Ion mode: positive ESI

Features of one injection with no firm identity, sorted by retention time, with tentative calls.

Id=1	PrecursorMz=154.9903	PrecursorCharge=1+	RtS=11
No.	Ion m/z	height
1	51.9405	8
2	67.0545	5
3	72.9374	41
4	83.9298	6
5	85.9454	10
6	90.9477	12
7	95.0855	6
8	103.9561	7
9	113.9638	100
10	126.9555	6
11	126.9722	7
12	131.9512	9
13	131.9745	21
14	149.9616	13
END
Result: Likely inorganic or metal-containing ion.

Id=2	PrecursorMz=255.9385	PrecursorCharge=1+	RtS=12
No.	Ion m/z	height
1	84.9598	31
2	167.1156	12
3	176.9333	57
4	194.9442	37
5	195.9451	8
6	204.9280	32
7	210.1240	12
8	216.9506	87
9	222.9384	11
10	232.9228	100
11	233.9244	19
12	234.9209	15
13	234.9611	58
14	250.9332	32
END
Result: Likely inorganic or metal-containing ion.

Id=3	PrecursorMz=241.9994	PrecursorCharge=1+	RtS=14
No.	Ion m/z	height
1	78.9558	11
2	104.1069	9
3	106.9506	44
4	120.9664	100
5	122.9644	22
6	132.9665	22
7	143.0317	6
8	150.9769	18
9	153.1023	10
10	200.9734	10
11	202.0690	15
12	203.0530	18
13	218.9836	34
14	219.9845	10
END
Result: Likely inorganic or metal-containing ion.

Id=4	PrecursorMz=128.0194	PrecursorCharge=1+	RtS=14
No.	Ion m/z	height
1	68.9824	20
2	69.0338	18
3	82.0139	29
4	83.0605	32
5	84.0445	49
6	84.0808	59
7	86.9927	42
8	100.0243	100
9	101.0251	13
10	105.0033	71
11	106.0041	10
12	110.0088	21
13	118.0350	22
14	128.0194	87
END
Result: Likely magnesium adduct ion: MgC3H6NO3+.

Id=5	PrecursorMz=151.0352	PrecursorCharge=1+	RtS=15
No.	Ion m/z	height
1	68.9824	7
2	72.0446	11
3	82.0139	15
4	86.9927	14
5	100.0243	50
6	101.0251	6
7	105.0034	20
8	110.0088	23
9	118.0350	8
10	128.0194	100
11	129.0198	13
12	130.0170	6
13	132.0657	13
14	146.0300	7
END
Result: Likely magnesium adduct ion: MgC5H7N2O2+.

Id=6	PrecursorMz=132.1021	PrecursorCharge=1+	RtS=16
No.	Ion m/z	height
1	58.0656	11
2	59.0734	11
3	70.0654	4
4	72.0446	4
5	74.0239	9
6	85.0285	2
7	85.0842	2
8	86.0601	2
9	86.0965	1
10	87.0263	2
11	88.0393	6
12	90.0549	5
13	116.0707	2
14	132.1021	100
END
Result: Neutral losses: C3H6 to 90.0549, CH2O2 to 86.0965, C2H6O to 86.0601. Likely formula C6H13NO2 ([M+H]+, ion C6H14NO2+).

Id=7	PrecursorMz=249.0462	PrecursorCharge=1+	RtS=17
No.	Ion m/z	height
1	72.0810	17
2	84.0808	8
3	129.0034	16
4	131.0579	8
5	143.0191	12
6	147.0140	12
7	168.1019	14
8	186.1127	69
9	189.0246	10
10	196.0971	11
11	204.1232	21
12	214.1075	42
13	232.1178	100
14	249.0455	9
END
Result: Neutral losses: C2H4O2 to 189.0246.

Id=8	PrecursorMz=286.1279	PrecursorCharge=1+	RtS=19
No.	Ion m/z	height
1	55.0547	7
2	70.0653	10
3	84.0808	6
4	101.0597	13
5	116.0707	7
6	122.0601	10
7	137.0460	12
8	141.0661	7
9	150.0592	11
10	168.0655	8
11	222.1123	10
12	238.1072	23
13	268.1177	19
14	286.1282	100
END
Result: Neutral losses: H2O to 268.1177, CH2O2 + H2O to 222.1123. Ion formula probably C13H20NO6+. The call may need more than this one scan.
Possible structures for C13H19NO6 [M+H]+ (probability): NCc1ccccc1OC1OC(CO)C(O)C(O)C1O, p=0.14; other, p=0.86

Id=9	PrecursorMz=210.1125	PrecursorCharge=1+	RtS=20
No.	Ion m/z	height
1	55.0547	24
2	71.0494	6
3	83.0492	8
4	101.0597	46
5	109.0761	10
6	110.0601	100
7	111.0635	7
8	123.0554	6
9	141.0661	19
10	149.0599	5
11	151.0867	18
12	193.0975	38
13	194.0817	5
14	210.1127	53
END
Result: Likely formula C11H15NO3 ([M+H]+, ion C11H16NO3+).

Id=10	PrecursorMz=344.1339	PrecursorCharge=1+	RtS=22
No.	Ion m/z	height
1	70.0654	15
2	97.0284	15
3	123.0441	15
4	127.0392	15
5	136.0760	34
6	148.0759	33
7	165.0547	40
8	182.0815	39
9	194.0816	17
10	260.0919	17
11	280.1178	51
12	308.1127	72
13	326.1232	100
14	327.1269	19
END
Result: Neutral losses: H2O to 326.1232, 2 H2O to 308.1127, CH2O2 + H2O to 280.1178, C6H10O5 to 182.0815. [M+H]+ of C15H21NO8; probably N-Fructosyl tyrosine, O=C(O)C(Cc1ccc(O)cc1)NCC1(O)OC(CO)C(O)C1O or a near isomer.
Possible structures for C15H21NO8 [M+H]+ (probability): N-(1-deoxy-fructopyranos-1-yl)-tyrosine betaine, O=C(O)C(Cc1ccc(O)cc1)NCC1(O)OCC(O)C(O)C1O, p=0.18; N-Fructosyl tyrosine, O=C(O)C(Cc1ccc(O)cc1)NCC1(O)OC(CO)C(O)C1O, p=0.17; O=C(O)C(Cc1ccc(O)cc1)NCC(=O)C(O)C(O)C(O)CO, p=0.03; other, p=0.62

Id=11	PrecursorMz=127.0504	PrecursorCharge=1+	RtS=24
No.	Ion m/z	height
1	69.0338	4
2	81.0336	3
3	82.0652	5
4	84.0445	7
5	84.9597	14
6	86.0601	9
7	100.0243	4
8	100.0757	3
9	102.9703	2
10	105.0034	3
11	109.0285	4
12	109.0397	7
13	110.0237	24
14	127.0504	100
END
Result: Neutral losses: NH3 to 110.0237, H2O to 109.0397, HNCO to 84.0445. [M+H]+ of C5H6N2O2, probably Thymine, Cc1cnc(O)nc1O.

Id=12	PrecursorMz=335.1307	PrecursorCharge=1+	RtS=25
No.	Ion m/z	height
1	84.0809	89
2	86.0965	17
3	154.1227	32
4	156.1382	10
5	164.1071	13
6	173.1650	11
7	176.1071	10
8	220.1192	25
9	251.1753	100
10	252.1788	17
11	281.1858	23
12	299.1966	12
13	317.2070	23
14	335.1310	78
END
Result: By mass alone: 156.1382 C9H18NO+, 154.1227 C9H16NO+, 86.0965 C5H12N+, 84.0809 C5H10N+.

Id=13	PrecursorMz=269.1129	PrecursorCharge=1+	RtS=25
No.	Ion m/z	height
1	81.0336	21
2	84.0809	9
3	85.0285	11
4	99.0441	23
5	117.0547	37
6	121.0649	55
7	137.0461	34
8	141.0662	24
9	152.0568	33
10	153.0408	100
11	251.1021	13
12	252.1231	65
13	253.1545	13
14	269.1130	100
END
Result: Neutral losses: H2O to 251.1021. Composition C12H17N2O5+; not identified further. This scan alone may not settle the call.

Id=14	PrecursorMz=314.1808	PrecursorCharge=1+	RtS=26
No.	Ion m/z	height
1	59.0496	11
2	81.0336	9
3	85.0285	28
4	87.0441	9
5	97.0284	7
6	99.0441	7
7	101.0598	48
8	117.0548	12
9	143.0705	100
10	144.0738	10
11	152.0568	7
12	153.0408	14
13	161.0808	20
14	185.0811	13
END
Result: Likely formula C12H24O8 ([M+NH4]+, ion C12H28NO8+).

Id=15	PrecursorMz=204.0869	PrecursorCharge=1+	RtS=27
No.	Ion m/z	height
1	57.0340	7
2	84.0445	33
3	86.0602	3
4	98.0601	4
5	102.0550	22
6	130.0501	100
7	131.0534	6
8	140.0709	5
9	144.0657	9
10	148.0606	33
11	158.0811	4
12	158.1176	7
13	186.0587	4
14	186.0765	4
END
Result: Tentatively 2-(propanoylamino)pentanedioic acid, CCC(=O)NC(CCC(=O)O)C(=O)O or a related isomer (C8H13NO5, [M+H]+). Likely class: Carboxylic acids and derivatives.
Possible structures for C8H13NO5 [M+H]+ (probability): 2-(propanoylamino)pentanedioic acid, CCC(=O)NC(CCC(=O)O)C(=O)O, p=0.42; other, p=0.58

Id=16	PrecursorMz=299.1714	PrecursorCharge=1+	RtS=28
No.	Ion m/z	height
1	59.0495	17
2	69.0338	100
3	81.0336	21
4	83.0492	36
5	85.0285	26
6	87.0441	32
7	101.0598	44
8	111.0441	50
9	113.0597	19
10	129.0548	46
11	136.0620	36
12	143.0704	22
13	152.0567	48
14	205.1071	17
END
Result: By mass alone: 136.0620 C5H6N5+, 111.0441 C6H7O2+, 101.0598 C5H9O2+, 87.0441 C4H7O2+, 85.0285 C4H5O2+, 83.0492 C5H7O+, 81.0336 C5H5O+, 69.0338 C4H5O+.

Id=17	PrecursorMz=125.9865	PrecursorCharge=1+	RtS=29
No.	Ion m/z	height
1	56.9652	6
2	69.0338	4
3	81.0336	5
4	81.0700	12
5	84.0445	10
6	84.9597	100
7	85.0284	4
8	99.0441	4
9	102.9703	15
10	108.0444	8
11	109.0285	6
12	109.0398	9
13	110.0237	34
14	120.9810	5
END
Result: Likely calcium adduct ion: CaC3H4NO2+.

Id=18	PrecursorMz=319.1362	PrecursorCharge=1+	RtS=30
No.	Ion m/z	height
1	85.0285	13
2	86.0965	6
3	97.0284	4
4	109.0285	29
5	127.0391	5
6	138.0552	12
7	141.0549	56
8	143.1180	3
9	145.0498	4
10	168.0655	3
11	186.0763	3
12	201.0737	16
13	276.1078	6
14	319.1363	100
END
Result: By mass alone: 143.1180 C7H15N2O+, 141.0549 C7H9O3+, 138.0552 C7H8NO2+, 127.0391 C6H7O3+, 109.0285 C6H5O2+, 97.0284 C5H5O2+, 86.0965 C5H12N+, 85.0285 C4H5O2+.

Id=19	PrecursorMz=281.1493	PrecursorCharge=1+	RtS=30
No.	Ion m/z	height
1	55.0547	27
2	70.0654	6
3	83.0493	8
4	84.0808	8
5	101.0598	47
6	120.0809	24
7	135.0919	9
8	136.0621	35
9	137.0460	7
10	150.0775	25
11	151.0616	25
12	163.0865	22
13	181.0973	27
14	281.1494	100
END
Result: Neutral losses: C6H10O4 to 135.0919. Likely formula C14H20N2O4 ([M+H]+, ion C14H21N2O4+). This scan alone may not settle the call.
Possible structures for C14H20N2O4 [M+H]+ (probability): Val-Tyr, CC(C)C(N)C(=O)NC(Cc1ccc(O)cc1)C(=O)O, p=0.17; Tyrosyl-Valine, CC(C)C(NC(=O)C(N)Cc1ccc(O)cc1)C(=O)O, p=0.09; other, p=0.74

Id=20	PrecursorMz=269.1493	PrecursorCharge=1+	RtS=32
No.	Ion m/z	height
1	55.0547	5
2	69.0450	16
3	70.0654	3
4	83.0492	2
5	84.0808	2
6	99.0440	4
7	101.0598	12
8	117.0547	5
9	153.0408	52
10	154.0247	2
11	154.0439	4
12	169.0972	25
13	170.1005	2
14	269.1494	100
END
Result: Likely formula C13H20N2O4 ([M+H]+, ion C13H21N2O4+). This scan alone may not settle the call.

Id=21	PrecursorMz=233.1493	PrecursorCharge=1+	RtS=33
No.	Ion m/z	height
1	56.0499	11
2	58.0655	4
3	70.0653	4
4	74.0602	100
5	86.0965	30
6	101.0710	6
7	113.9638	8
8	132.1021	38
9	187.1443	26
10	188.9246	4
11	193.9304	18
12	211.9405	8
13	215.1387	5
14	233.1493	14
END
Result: Neutral losses: CH2O2 to 187.1443. Likely formula C10H20N2O4 ([M+H]+, ion C10H21N2O4+).
Possible structures for C10H20N2O4 [M+H]+ (probability): Threonylleucine, CC(C)CC(NC(=O)C(N)C(C)O)C(=O)O, p=0.30; Thr-Ile, CCC(C)C(NC(=O)C(N)C(C)O)C(=O)O, p=0.10; other, p=0.60

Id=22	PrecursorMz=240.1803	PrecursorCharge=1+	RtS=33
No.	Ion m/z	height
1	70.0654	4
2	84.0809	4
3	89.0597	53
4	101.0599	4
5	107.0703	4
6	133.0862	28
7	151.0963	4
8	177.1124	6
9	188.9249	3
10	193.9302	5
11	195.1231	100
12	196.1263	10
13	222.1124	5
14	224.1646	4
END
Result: Neutral losses: C2H7N to 195.1231. [M+NH4]+ of C10H22O5, probably 3,6,9,12-Tetraoxatetradecan-1-ol, CCOCCOCCOCCOCCO.
Possible structures for C10H22O5 [M+NH4]+ (probability): 3,6,9,12-Tetraoxatetradecan-1-ol, CCOCCOCCOCCOCCO, p=0.71; other, p=0.29

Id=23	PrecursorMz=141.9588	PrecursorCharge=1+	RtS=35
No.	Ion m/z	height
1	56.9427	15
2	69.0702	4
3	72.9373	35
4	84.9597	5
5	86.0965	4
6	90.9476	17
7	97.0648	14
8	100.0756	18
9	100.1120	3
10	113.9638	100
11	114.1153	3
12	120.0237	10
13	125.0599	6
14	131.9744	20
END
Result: Likely inorganic or metal-containing ion.

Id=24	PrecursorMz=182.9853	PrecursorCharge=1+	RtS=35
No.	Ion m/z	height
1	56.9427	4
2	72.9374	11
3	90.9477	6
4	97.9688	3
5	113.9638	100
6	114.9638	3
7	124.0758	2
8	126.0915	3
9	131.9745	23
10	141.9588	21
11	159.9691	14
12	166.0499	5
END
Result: Likely inorganic or metal-containing ion.

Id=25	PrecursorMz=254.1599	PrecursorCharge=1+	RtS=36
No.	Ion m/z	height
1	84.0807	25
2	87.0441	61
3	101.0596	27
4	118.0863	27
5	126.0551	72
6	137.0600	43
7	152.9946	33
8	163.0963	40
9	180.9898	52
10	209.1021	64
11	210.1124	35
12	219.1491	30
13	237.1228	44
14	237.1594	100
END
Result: Neutral losses: C2H7N to 209.1021, C3H9NO2 to 163.0963. Ion formula probably C10H24NO6+. This scan alone may not settle the call.

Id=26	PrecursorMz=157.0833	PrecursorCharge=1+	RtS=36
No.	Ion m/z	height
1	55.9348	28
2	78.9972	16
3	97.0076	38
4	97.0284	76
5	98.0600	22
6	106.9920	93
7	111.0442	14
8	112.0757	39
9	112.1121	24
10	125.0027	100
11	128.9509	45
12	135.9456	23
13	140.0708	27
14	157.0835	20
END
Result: By mass alone: 112.0757 C6H10NO+, 111.0442 C6H7O2+, 98.0600 C5H8NO+, 97.0284 C5H5O2+.

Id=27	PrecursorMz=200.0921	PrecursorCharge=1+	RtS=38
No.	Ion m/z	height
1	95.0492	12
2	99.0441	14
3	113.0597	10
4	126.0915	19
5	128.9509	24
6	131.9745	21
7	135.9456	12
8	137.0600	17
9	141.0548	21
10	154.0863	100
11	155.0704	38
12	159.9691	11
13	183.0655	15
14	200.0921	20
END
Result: Neutral losses: NH3 to 183.0655, CH3NO to 155.0704, CH2O2 to 154.0863, C2H2O3 to 126.0915. Composition C9H14NO4+; not identified further. This scan alone may not settle the call.

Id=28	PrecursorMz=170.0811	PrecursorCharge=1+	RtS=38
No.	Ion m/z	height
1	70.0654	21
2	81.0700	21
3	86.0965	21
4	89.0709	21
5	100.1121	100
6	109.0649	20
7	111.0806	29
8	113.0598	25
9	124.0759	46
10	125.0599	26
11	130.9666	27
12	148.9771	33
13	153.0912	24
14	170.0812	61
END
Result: Neutral losses: CH3NO to 125.0599, CH2O2 to 124.0759. Composition C8H12NO3+; not identified further. This scan alone may not settle the call.

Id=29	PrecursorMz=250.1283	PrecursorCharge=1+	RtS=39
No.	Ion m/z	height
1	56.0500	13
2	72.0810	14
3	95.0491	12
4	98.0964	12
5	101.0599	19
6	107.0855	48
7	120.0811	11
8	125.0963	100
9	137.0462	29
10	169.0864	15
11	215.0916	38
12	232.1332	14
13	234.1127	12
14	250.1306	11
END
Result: Neutral losses: H2O + NH3 to 215.0916. Likely formula C10H19NO6 ([M+H]+, ion C10H20NO6+). This scan alone may not settle the call.
Possible structures for C10H19NO6 [M+H]+ (probability): CCOC1OC(CO)C(O)C(O)C1NC(C)=O, p=0.06; CCCC(=O)NC1C(O)OC(CO)C(O)C1O, p=0.05; other, p=0.89
